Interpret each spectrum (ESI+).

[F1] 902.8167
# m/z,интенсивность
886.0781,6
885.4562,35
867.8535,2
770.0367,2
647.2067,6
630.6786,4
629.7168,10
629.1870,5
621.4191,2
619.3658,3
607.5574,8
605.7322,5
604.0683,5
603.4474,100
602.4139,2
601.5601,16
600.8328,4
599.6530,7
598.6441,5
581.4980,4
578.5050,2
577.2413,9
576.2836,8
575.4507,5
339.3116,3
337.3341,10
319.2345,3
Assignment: Tentative composition C57H108NO6+. Some main peaks are unassigned, so the spectrum may be mixed. Elutes at 26.7 min.

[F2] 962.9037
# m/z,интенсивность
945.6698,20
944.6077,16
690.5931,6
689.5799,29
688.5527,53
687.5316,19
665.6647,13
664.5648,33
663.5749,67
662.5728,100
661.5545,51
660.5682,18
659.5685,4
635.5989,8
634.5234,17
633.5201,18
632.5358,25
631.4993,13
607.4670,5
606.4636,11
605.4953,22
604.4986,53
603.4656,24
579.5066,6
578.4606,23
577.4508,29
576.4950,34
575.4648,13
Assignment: Tentative composition C61H120NO6+. This scan alone may not settle the call. Some main peaks are unassigned, so the spectrum may be mixed. Elutes at 26.8 min.

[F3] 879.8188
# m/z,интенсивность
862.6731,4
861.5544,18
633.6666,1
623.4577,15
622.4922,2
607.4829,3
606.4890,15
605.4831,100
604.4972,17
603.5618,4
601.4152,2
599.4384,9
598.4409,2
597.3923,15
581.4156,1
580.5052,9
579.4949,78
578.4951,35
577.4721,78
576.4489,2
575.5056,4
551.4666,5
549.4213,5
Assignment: Tentative composition C55H108NO6+. The selected precursor is its M+1 isotope peak. Elutes at 26.8 min.

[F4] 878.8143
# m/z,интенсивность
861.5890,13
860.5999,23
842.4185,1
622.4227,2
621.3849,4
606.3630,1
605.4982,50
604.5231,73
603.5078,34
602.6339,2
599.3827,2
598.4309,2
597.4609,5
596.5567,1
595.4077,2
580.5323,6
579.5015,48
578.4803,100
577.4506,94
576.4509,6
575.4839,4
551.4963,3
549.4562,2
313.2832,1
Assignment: Tentative composition C55H108NO6+. Some main peaks are unassigned, so the spectrum may be mixed. Elutes at 26.8 min.

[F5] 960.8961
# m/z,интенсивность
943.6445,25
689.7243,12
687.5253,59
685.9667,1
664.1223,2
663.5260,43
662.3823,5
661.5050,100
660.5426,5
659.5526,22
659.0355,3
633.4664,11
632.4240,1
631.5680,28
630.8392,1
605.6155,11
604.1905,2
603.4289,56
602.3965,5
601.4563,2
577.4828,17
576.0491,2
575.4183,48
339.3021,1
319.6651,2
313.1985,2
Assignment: Tentative composition C61H118NO6+. Some main peaks are unassigned, so the spectrum may be mixed. Elutes at 27.0 min.

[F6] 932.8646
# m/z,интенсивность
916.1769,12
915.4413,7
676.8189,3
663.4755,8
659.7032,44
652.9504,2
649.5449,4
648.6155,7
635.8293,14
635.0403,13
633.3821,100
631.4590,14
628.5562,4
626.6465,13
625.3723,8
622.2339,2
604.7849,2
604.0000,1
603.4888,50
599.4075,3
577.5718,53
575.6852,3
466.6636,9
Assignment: Tentative composition C59H114NO6+. Some main peaks are unassigned, so the spectrum may be mixed. Elutes at 27.0 min.

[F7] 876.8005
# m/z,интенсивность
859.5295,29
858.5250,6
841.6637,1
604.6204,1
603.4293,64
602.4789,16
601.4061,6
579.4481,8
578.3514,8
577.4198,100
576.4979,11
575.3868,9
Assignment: Tentative composition C55H106NO6+. This scan alone may not settle the call. Some main peaks are unassigned, so the spectrum may be mixed. Elutes at 27.1 min.

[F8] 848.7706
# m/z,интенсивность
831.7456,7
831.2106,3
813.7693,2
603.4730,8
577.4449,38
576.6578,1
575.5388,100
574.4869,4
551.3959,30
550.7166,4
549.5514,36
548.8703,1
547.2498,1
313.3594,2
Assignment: Tentative composition C53H102NO6+. (p = 0.53). Elutes at 27.4 min.
Peaks: 575.5388 C38H71O3+ | 831.7456 C53H99O6+ (loss of NH3)

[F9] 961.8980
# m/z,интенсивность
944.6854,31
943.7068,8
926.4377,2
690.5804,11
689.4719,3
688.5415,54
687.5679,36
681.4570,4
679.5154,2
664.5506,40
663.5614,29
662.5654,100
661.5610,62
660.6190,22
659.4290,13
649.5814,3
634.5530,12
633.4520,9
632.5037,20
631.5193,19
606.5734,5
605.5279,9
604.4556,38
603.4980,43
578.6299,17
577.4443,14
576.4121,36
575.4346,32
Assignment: Tentative composition C61H118NO6+. The selected precursor is its M+1 isotope peak. Elutes at 27.5 min.

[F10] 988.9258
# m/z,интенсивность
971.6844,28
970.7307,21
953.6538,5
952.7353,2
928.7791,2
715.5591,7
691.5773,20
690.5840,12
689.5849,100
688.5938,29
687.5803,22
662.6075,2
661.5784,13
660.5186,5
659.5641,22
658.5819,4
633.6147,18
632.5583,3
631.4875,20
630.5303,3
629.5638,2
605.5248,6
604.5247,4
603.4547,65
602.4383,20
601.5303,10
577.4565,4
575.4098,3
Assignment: Tentative composition C63H122NO6+. Some main peaks are unassigned, so the spectrum may be mixed. Elutes at 27.5 min.

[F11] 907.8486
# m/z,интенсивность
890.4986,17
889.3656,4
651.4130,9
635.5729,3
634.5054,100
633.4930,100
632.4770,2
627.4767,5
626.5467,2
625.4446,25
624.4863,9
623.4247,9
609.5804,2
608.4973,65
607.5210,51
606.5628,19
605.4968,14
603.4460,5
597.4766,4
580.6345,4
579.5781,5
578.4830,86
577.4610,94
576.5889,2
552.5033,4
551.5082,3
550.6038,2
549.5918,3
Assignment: Tentative composition C57H112NO6+. The selected precursor is its M+1 isotope peak. Elutes at 27.5 min.

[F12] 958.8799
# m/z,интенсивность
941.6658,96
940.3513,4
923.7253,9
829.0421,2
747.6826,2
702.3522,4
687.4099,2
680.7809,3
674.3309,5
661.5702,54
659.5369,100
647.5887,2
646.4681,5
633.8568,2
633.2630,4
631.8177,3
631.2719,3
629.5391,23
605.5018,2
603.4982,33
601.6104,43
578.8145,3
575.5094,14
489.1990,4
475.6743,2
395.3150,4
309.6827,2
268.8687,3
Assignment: Tentative composition C61H116NO6+. Some main peaks are unassigned, so the spectrum may be mixed. Elutes at 27.6 min.

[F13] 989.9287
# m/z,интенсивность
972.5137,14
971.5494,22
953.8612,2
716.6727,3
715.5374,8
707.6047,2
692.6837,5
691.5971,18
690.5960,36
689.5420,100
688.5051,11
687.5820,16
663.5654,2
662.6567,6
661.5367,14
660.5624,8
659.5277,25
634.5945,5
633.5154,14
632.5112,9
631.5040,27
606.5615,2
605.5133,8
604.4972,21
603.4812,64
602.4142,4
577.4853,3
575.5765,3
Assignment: Tentative composition C63H122NO6+. The selected precursor is its M+1 isotope peak. Elutes at 27.7 min.

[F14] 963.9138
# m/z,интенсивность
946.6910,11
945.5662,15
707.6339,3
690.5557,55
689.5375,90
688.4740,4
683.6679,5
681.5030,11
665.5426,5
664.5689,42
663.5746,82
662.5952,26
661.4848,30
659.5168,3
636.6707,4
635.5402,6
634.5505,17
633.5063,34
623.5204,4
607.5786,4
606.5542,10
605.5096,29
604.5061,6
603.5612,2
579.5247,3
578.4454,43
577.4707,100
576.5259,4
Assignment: Tentative composition C61H120NO6+. The selected precursor is its M+1 isotope peak. Elutes at 27.7 min.

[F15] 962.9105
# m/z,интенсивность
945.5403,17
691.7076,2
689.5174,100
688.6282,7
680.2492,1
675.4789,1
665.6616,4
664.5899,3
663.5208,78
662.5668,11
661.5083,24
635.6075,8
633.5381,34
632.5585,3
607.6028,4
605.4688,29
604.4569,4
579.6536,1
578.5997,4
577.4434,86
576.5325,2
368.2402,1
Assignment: Tentative composition C61H120NO6+. Some main peaks are unassigned, so the spectrum may be mixed. Elutes at 27.9 min.

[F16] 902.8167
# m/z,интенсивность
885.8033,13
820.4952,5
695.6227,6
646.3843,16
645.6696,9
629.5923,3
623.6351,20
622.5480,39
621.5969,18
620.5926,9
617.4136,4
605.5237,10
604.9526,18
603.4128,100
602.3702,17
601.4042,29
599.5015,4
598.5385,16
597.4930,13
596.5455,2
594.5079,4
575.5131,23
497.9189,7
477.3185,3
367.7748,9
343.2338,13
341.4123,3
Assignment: Tentative composition C57H108NO6+. Some main peaks are unassigned, so the spectrum may be mixed. Elutes at 27.9 min.

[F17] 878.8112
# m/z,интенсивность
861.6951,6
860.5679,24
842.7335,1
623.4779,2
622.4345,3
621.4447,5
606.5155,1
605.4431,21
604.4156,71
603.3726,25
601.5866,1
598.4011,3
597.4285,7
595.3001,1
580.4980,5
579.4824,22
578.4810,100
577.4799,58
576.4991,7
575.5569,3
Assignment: Tentative composition C55H106NO6+. The selected precursor is its M+2 isotope peak. Elutes at 27.9 min.

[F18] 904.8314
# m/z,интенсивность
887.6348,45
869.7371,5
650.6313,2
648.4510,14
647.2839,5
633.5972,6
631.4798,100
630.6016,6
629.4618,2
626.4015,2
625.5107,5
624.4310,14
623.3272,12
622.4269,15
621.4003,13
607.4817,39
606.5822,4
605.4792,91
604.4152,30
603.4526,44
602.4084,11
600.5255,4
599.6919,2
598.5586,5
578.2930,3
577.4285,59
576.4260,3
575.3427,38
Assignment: Tentative composition C57H110NO6+. Some main peaks are unassigned, so the spectrum may be mixed. Elutes at 28.0 min.

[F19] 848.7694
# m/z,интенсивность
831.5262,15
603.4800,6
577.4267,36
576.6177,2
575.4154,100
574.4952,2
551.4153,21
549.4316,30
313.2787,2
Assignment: Tentative composition C53H102NO6+. This scan alone may not settle the call. Some main peaks are unassigned, so the spectrum may be mixed. Elutes at 28.0 min.

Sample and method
Sample origin: Mus musculus
Mass spectrometer: LTQ-FT Thermo Scientific
Genotype: wild type
Treatment: fed normal chow diet
Method: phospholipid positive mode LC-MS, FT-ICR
Material: hepatocyte lipid droplets
Data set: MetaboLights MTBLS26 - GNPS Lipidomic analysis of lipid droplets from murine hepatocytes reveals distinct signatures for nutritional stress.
Keywords: murine
